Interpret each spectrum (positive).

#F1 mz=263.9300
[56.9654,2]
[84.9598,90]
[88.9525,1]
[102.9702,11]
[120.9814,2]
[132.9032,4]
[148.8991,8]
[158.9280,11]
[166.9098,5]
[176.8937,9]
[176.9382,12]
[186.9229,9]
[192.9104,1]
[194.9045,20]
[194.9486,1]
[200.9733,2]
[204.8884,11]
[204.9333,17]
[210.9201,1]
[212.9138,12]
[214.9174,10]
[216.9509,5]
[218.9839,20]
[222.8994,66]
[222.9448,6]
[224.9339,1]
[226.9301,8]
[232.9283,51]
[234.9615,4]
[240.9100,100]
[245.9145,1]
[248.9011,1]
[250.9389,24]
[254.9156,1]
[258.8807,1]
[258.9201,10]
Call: Reads as inorganic or metal-containing ion. Estimated probability 0.80. Eluted at 0.3 min.

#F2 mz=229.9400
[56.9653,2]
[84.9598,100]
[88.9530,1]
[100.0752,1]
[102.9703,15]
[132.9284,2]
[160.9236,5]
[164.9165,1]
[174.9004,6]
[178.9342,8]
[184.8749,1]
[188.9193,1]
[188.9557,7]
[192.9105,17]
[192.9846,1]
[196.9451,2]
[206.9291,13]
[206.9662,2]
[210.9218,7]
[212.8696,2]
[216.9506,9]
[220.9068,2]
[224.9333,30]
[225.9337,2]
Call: Reads as inorganic or metal-containing ion. Estimated probability 0.80. Eluted at 0.3 min.

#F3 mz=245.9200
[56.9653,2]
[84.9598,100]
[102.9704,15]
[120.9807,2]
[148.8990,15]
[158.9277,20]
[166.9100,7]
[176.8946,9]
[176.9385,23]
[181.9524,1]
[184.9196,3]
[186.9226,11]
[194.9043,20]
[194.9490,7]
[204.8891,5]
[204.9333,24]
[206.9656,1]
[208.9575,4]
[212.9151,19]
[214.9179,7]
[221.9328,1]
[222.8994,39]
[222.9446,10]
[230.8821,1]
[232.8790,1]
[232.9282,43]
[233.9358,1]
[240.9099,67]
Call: Reads as inorganic or metal-containing ion. Estimated probability 0.80. Eluted at 0.3 min.

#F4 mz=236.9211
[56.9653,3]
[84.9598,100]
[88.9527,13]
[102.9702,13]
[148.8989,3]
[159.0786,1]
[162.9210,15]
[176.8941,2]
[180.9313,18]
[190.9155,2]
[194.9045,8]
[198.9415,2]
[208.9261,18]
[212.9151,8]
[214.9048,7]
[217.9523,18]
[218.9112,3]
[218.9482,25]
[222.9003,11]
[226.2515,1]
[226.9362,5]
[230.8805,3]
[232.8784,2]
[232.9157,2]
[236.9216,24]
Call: Reads as inorganic or metal-containing ion. Estimated probability 0.80. Eluted at 0.3 min.

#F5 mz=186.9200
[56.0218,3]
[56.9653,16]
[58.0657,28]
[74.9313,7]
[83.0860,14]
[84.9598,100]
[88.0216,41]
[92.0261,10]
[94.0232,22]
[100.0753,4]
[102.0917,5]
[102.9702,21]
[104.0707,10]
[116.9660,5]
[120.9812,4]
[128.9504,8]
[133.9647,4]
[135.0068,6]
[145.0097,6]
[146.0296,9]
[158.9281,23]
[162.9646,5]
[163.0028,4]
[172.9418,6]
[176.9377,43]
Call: Not annotated. Eluted at 0.3 min.

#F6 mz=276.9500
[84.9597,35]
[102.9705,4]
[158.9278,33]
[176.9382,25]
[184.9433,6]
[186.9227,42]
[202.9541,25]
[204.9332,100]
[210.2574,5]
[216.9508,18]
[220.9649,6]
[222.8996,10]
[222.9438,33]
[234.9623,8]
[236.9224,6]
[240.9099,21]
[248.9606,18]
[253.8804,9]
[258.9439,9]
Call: Reads as inorganic or metal-containing ion. Estimated probability 0.80. Eluted at 0.3 min.

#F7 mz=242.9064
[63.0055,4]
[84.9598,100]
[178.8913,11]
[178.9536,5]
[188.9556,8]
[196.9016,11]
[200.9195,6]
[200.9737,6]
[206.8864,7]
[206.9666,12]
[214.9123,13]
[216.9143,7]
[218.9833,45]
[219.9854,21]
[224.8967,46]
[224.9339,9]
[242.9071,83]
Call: Reads as inorganic or metal-containing ion. Estimated probability 0.80. Eluted at 0.3 min.

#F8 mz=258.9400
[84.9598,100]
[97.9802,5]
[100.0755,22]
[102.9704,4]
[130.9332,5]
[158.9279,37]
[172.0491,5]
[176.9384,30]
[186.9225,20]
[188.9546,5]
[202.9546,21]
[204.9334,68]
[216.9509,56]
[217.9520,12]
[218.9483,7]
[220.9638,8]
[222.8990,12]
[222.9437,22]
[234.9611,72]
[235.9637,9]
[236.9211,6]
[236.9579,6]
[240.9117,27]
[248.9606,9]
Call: Reads as inorganic or metal-containing ion. Estimated probability 0.80. Eluted at 0.3 min.

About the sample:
Instrument: Q Exactive
Run type: blank
Study: ONR Primary - Rat - fecal
MassIVE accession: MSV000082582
